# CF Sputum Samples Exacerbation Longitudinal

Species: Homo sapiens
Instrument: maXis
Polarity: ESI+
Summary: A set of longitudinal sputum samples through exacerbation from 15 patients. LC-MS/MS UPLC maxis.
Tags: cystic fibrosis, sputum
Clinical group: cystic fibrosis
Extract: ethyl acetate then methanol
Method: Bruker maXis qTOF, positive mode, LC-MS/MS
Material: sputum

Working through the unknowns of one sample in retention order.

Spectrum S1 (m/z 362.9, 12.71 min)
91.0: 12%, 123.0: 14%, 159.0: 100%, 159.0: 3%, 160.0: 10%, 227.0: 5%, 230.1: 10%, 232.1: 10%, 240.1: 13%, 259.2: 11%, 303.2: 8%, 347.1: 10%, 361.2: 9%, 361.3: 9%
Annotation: Reads as inorganic or metal-containing ion. A better scan would help confirm this.

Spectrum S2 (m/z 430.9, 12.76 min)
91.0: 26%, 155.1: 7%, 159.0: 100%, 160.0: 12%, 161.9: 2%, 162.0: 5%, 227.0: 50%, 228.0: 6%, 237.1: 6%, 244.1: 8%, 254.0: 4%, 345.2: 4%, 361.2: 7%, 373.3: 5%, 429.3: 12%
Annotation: Reads as inorganic or metal-containing ion.

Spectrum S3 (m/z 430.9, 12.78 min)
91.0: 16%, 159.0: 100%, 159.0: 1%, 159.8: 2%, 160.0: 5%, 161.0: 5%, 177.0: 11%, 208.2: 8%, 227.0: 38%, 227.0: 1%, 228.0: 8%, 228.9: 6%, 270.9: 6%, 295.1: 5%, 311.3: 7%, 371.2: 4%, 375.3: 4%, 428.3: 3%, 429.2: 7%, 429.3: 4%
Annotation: Reads as inorganic or metal-containing ion.

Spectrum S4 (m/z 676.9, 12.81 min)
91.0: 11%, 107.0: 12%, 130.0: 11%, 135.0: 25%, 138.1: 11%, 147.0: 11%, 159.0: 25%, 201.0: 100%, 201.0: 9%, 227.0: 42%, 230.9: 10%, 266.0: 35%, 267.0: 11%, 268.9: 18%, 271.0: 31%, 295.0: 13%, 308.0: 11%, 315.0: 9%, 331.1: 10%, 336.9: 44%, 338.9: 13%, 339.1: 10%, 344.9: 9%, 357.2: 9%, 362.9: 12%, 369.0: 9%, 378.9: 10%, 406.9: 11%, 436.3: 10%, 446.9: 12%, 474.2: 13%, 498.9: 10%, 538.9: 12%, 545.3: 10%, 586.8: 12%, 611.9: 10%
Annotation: Reads as inorganic or metal-containing ion.

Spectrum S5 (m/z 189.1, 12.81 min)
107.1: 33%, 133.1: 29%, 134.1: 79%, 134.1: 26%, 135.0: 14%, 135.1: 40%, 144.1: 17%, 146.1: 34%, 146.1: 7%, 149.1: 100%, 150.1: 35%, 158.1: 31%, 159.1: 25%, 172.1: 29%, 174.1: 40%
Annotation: Ion formula C12H17N2+; adduct and structure open. A better scan would help confirm this.

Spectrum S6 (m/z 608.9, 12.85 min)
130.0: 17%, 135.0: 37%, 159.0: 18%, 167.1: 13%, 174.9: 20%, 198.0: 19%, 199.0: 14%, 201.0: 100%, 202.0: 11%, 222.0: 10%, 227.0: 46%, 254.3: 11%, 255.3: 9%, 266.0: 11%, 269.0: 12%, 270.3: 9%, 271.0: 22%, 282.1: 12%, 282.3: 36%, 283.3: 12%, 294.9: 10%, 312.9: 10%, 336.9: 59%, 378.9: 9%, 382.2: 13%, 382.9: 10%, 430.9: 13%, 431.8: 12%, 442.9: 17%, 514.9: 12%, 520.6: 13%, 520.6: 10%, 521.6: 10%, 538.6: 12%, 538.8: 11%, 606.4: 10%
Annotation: Reads as inorganic or metal-containing ion.

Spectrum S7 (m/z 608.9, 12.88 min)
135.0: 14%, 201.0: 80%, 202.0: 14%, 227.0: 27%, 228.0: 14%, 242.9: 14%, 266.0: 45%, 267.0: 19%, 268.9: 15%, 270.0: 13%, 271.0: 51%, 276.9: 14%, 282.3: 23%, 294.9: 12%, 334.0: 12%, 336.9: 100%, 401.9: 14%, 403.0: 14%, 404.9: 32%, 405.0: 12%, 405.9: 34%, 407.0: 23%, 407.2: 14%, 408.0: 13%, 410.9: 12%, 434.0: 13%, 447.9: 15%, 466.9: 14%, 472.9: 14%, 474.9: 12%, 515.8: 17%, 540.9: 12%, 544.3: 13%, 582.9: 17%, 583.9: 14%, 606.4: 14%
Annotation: Reads as inorganic or metal-containing ion.

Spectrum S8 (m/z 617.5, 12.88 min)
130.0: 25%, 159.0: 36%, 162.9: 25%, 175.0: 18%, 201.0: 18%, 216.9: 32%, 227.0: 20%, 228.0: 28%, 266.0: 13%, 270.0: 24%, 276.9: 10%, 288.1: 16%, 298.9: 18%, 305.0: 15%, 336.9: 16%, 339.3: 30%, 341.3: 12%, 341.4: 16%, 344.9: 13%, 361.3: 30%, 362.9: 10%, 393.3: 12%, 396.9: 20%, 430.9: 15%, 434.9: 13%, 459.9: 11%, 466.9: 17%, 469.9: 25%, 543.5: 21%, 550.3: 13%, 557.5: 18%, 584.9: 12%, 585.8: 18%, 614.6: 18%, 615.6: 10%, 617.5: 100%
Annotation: Reads as inorganic or metal-containing ion.

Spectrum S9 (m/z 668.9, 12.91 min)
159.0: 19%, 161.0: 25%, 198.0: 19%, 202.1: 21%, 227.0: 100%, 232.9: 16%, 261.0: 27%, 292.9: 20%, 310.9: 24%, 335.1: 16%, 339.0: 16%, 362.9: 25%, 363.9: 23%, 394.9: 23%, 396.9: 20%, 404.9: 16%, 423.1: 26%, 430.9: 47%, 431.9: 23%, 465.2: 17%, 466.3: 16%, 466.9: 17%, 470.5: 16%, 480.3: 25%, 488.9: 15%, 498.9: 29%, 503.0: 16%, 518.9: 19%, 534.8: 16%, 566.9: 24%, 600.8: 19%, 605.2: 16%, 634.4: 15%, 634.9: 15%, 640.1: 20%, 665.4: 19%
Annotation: Reads as inorganic or metal-containing ion.

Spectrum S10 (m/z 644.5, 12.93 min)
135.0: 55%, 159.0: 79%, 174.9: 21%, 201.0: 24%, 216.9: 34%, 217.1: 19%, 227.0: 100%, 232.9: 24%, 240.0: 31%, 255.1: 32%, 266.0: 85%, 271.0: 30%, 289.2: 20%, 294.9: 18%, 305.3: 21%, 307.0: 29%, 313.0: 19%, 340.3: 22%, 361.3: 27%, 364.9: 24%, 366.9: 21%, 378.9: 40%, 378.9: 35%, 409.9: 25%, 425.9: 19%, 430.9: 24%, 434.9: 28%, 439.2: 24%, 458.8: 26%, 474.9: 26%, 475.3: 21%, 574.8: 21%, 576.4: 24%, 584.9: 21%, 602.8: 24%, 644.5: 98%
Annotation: Reads as inorganic or metal-containing ion.

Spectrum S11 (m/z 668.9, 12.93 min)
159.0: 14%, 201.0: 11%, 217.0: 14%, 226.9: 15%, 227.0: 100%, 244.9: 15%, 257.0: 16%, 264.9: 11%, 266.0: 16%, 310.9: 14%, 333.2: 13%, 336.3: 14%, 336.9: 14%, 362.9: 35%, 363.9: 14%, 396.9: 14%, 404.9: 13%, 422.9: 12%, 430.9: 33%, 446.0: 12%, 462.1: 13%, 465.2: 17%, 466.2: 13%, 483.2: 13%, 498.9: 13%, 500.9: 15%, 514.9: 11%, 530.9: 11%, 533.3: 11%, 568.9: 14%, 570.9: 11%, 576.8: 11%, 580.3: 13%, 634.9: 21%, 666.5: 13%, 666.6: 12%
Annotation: Reads as inorganic or metal-containing ion.

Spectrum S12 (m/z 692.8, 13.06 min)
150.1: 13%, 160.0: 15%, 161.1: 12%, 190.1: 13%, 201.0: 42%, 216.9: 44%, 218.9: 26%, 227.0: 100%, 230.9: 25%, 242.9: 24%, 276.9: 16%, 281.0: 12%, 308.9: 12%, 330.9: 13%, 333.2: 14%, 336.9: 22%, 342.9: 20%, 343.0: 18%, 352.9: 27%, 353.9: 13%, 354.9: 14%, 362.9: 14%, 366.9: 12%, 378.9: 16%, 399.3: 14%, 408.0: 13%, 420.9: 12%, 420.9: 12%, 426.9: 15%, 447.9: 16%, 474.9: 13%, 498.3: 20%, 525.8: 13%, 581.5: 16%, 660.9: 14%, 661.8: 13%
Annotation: Reads as inorganic or metal-containing ion.

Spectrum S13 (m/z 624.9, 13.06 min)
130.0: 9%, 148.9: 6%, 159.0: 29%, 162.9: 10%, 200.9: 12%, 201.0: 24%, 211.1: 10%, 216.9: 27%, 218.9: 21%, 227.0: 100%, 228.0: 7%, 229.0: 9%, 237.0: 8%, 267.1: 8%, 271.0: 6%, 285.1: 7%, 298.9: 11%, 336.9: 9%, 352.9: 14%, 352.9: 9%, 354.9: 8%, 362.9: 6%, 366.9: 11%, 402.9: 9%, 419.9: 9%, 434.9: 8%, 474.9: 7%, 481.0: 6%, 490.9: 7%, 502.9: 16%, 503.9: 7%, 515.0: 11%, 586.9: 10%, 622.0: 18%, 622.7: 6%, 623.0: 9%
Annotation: Reads as inorganic or metal-containing ion.

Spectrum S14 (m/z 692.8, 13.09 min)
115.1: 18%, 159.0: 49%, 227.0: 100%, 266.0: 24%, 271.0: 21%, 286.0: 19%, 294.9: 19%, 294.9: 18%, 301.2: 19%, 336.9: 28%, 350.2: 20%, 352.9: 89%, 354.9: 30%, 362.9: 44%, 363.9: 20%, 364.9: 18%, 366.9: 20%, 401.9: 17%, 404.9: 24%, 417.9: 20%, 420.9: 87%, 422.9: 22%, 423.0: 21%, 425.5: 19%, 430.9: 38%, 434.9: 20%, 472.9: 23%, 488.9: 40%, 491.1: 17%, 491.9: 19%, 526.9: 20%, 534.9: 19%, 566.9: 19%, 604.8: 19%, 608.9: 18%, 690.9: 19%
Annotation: Reads as inorganic or metal-containing ion.

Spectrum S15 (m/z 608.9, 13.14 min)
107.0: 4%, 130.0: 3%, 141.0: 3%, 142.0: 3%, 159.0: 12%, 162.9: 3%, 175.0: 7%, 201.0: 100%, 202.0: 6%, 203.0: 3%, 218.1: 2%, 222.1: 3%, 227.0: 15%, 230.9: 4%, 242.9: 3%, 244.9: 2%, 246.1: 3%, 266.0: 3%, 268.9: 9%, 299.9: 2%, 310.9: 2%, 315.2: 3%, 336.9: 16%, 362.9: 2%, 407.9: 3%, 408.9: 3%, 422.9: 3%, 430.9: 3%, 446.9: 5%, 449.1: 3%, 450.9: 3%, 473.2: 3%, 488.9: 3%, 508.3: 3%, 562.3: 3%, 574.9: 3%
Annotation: Reads as inorganic or metal-containing ion.

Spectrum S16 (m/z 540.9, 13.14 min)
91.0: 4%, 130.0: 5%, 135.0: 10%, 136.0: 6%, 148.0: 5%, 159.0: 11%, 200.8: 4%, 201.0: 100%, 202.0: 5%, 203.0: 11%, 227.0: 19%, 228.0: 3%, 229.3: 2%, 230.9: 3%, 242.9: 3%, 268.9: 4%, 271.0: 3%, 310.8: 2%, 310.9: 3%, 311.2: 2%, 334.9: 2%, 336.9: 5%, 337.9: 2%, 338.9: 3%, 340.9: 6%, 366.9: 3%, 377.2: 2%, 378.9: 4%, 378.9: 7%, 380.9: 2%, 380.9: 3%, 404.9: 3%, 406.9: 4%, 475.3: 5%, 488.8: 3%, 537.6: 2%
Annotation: Reads as inorganic or metal-containing ion.
